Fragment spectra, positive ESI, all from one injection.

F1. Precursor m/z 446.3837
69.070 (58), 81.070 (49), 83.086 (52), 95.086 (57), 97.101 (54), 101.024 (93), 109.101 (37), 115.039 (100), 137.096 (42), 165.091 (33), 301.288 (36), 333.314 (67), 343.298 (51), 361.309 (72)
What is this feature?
By mass alone: 165.091 C10H13O2+, 137.096 C9H13O+, 115.039 C5H7O3+, 109.101 C8H13+, 101.024 C4H5O3+, 97.101 C7H13+, 95.086 C7H11+. No confident formula. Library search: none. Retention 3399 s.

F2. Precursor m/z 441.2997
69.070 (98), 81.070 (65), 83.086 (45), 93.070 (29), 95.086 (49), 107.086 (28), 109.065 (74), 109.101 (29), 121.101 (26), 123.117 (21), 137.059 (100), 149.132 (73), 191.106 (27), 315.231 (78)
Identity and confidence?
By mass alone: 149.132 C11H17+, 137.059 C8H9O2+, 123.117 C9H15+, 109.101 C8H13+, 109.065 C7H9O+, 107.086 C8H11+, 95.086 C7H11+, 93.070 C7H9+. No confident formula. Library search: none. Retention 3413 s.

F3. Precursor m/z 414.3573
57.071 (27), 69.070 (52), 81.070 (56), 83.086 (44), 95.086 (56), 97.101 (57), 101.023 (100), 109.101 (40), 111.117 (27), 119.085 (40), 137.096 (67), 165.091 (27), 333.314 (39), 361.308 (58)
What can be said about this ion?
By mass alone: 137.096 C9H13O+, 119.085 C9H11+, 111.117 C8H15+, 109.101 C8H13+, 101.023 C4H5O3+, 97.101 C7H13+, 95.086 C7H11+. No confident formula. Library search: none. Retention 3455 s.

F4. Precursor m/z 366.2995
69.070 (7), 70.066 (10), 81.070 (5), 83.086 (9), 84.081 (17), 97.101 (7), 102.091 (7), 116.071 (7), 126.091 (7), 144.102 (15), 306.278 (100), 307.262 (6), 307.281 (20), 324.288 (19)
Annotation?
By mass alone: 144.102 C7H14NO2+, 126.091 C7H12NO+, 116.071 C5H10NO2+, 102.091 C5H12NO+, 97.101 C7H13+. No confident formula. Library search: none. Retention 3414 s.

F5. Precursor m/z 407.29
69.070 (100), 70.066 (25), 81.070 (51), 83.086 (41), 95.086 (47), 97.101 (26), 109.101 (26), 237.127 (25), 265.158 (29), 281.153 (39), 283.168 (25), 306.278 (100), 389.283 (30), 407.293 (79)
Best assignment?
By mass alone: 109.101 C8H13+, 97.101 C7H13+, 95.086 C7H11+. No confident formula. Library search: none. Retention 3399 s.

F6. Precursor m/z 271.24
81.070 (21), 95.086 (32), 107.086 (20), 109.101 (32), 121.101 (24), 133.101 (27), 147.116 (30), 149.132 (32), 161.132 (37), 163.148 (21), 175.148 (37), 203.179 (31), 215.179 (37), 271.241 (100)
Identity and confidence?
By mass alone: 163.148 C12H19+, 161.132 C12H17+, 149.132 C11H17+, 147.116 C11H15+, 133.101 C10H13+, 109.101 C8H13+, 107.086 C8H11+, 95.086 C7H11+. No confident formula. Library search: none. Retention 3449 s.

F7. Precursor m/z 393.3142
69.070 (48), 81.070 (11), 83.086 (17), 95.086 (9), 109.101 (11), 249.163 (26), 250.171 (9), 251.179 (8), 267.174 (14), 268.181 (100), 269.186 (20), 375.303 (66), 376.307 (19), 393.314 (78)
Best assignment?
By mass alone: 109.101 C8H13+, 95.086 C7H11+. No confident formula. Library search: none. Retention 3449 s.

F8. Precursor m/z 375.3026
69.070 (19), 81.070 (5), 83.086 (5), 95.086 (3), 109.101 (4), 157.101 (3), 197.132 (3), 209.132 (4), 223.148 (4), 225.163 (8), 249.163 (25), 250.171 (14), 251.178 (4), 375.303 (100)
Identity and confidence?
By mass alone: 157.101 C12H13+, 109.101 C8H13+, 95.086 C7H11+. No confident formula. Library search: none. Retention 3449 s.

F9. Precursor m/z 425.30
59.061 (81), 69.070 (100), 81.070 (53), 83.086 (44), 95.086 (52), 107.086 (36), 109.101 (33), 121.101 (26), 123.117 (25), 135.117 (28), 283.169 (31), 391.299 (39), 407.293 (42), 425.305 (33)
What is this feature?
By mass alone: 135.117 C10H15+, 123.117 C9H15+, 109.101 C8H13+, 107.086 C8H11+, 95.086 C7H11+. No confident formula. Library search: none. Retention 3399 s.

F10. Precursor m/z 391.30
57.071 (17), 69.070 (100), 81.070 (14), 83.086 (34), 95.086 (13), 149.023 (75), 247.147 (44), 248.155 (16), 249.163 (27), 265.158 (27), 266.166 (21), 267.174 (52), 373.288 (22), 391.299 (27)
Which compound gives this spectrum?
By mass alone: 95.086 C7H11+. No confident formula. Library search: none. Retention 3417 s.

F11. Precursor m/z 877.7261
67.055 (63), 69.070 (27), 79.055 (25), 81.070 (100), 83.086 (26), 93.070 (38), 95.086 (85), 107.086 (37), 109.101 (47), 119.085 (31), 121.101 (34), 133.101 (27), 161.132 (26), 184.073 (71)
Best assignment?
By mass alone: 161.132 C12H17+, 133.101 C10H13+, 119.085 C9H11+, 109.101 C8H13+, 107.086 C8H11+, 95.086 C7H11+, 93.070 C7H9+. No confident formula. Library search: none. Retention 3458 s.

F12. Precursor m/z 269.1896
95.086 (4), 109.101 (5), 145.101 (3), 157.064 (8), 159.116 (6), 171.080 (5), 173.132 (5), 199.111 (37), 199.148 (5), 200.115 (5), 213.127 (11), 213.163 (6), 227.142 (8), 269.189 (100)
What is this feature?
By mass alone: 173.132 C13H17+, 159.116 C12H15+, 145.101 C11H13+, 109.101 C8H13+, 95.086 C7H11+. No confident formula. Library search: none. Retention 3398 s.

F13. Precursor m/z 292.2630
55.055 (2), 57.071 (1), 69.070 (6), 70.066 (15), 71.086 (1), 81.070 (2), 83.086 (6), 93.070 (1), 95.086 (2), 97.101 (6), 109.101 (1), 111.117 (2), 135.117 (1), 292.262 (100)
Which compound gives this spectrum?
By mass alone: 135.117 C10H15+, 111.117 C8H15+, 109.101 C8H13+, 97.101 C7H13+, 95.086 C7H11+, 93.070 C7H9+. No confident formula. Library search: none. Retention 3414 s.

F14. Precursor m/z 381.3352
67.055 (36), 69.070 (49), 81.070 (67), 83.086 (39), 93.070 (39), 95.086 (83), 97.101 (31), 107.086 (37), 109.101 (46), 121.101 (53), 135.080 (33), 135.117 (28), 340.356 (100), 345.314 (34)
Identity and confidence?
By mass alone: 135.117 C10H15+, 135.080 C9H11O+, 109.101 C8H13+, 107.086 C8H11+, 97.101 C7H13+, 95.086 C7H11+, 93.070 C7H9+. No confident formula. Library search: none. Retention 3413 s.

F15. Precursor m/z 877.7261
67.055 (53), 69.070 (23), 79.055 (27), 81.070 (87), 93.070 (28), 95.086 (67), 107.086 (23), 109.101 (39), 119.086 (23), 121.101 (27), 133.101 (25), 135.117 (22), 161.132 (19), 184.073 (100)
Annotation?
By mass alone: 161.132 C12H17+, 135.117 C10H15+, 133.101 C10H13+, 119.086 C9H11+, 109.101 C8H13+, 107.086 C8H11+, 95.086 C7H11+, 93.070 C7H9+. No confident formula. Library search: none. Retention 3412 s.

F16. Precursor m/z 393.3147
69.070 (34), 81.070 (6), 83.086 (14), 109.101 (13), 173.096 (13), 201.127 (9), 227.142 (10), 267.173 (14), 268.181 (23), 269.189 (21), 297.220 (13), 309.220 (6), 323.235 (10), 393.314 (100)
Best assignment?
By mass alone: 109.101 C8H13+, 83.086 C6H11+. No confident formula. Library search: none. Retention 3408 s.

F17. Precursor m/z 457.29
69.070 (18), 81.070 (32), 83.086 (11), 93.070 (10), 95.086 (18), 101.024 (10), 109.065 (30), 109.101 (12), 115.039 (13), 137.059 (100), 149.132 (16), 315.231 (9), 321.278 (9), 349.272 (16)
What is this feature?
By mass alone: 149.132 C11H17+, 137.059 C8H9O2+, 115.039 C5H7O3+, 109.101 C8H13+, 109.065 C7H9O+, 101.024 C4H5O3+, 95.086 C7H11+, 93.070 C7H9+. No confident formula. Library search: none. Retention 3404 s.

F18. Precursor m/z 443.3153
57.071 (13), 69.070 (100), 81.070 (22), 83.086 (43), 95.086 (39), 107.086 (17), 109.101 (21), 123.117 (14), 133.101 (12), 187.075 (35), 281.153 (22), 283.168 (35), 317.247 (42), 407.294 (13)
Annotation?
By mass alone: 133.101 C10H13+, 123.117 C9H15+, 109.101 C8H13+, 107.086 C8H11+, 95.086 C7H11+. No confident formula. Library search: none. Retention 3458 s.

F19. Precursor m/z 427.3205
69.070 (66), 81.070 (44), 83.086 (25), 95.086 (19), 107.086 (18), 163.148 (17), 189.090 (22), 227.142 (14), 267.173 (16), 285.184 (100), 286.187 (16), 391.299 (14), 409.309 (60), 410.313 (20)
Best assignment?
By mass alone: 163.148 C12H19+, 107.086 C8H11+, 95.086 C7H11+. No confident formula. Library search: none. Retention 3410 s.

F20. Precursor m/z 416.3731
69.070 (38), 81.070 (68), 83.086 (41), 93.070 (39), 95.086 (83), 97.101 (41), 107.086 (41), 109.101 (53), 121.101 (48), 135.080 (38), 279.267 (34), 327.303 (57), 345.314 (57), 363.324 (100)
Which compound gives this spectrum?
By mass alone: 135.080 C9H11O+, 109.101 C8H13+, 107.086 C8H11+, 97.101 C7H13+, 95.086 C7H11+, 93.070 C7H9+. No confident formula. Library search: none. Retention 3415 s.

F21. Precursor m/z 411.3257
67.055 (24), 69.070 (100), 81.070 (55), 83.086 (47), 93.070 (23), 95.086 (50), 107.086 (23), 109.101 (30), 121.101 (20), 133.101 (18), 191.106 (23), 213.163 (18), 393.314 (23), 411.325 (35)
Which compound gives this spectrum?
By mass alone: 133.101 C10H13+, 109.101 C8H13+, 107.086 C8H11+, 95.086 C7H11+, 93.070 C7H9+. No confident formula. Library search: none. Retention 3453 s.

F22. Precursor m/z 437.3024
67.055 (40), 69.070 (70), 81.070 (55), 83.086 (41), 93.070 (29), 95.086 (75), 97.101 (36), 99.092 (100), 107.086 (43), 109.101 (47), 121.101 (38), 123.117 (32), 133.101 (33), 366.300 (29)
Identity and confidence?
By mass alone: 133.101 C10H13+, 123.117 C9H15+, 109.101 C8H13+, 107.086 C8H11+, 99.092 C5H11N2+, 97.101 C7H13+, 95.086 C7H11+, 93.070 C7H9+, 83.086 C6H11+. No confident formula. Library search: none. Retention 3401 s.

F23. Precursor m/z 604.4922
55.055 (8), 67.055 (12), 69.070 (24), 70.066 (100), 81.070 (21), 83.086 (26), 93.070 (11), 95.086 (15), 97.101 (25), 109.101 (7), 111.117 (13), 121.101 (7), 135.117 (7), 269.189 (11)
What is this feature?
By mass alone: 135.117 C10H15+, 111.117 C8H15+, 109.101 C8H13+, 97.101 C7H13+, 95.086 C7H11+, 93.070 C7H9+. No confident formula. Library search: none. Retention 3409 s.

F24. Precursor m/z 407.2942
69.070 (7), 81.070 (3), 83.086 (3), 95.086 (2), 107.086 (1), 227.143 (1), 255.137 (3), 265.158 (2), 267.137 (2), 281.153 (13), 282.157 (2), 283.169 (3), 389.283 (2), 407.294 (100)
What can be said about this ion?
By mass alone: 107.086 C8H11+, 95.086 C7H11+. No confident formula. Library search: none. Retention 3445 s.

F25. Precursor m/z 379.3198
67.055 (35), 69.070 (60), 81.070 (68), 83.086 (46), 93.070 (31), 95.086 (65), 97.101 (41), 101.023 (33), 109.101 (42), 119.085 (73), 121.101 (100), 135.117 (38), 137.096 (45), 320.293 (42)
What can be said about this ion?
By mass alone: 137.096 C9H13O+, 135.117 C10H15+, 119.085 C9H11+, 109.101 C8H13+, 101.023 C4H5O3+, 97.101 C7H13+, 95.086 C7H11+, 93.070 C7H9+. No confident formula. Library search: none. Retention 3457 s.

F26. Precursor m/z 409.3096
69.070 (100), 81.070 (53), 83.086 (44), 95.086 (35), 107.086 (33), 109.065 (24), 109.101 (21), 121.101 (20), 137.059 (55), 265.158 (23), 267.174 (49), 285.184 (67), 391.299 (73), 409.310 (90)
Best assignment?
By mass alone: 137.059 C8H9O2+, 109.101 C8H13+, 109.065 C7H9O+, 107.086 C8H11+, 95.086 C7H11+. No confident formula. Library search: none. Retention 3412 s.

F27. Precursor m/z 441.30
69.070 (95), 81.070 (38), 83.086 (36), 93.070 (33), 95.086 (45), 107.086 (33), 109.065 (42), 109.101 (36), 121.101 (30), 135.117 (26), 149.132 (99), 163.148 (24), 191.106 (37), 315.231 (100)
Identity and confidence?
By mass alone: 163.148 C12H19+, 149.132 C11H17+, 135.117 C10H15+, 109.101 C8H13+, 109.065 C7H9O+, 107.086 C8H11+, 95.086 C7H11+, 93.070 C7H9+. No confident formula. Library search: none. Retention 3455 s.

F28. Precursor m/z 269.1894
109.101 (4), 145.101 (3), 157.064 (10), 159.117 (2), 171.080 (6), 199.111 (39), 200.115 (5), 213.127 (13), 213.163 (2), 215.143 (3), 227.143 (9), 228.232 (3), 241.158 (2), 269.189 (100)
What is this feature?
By mass alone: 159.117 C12H15+, 145.101 C11H13+, 109.101 C8H13+. No confident formula. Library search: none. Retention 3420 s.

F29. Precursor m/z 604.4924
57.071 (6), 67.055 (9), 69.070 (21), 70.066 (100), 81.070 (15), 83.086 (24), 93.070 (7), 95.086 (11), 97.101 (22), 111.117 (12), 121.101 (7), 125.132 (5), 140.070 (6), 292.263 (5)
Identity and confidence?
By mass alone: 140.070 C7H10NO2+, 125.132 C9H17+, 111.117 C8H15+, 97.101 C7H13+, 95.086 C7H11+, 93.070 C7H9+. No confident formula. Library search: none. Retention 3452 s.

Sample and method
Organism or sample type: Aspergillus wentii
MS platform: Q Exactive
Title: FAC-MS A terreus
Tags: FAC-MS
MassIVE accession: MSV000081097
